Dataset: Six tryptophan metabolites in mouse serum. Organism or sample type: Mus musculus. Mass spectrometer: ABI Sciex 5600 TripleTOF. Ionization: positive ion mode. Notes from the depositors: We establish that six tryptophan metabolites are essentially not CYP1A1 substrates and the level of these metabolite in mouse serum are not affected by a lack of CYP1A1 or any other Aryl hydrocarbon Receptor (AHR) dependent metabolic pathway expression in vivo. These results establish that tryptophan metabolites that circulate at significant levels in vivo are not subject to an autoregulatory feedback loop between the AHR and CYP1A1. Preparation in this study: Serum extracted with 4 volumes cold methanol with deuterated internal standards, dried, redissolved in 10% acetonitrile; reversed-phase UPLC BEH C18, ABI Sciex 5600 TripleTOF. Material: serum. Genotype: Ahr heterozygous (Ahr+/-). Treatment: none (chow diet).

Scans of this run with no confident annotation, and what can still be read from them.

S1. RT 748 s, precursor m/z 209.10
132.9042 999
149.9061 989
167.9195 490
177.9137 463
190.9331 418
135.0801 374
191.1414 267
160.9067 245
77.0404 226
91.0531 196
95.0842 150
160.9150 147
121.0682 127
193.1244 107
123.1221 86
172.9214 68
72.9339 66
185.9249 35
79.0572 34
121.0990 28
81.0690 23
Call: Likely inorganic or metal-containing ion. Confidence 0.80.

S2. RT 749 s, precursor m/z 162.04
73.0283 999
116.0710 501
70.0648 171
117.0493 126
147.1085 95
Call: Small ions: 73.0283 C3H5O2+.

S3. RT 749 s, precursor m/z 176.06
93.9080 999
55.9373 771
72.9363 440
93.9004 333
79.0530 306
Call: Likely inorganic or metal-containing ion. This scan alone may not settle the call. Confidence 0.78.

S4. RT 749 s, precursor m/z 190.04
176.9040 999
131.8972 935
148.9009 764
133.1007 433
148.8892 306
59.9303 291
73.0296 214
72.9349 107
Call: Likely inorganic or metal-containing ion. Confidence 0.80.

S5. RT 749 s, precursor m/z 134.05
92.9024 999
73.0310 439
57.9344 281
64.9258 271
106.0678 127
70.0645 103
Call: Likely inorganic or metal-containing ion. This scan alone may not settle the call. Confidence 0.78. The spectrum may be mixed.

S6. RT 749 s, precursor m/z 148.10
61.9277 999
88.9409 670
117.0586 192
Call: Likely inorganic or metal-containing ion. This scan alone may not settle the call. Confidence 0.78.

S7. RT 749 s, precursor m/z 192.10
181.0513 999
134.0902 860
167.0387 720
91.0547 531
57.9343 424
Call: Likely inorganic or metal-containing ion. This scan alone may not settle the call. Confidence 0.78.

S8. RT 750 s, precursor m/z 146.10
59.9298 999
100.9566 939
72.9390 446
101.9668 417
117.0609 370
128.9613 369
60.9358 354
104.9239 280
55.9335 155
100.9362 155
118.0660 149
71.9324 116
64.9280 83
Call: Likely inorganic or metal-containing ion. Confidence 0.80.
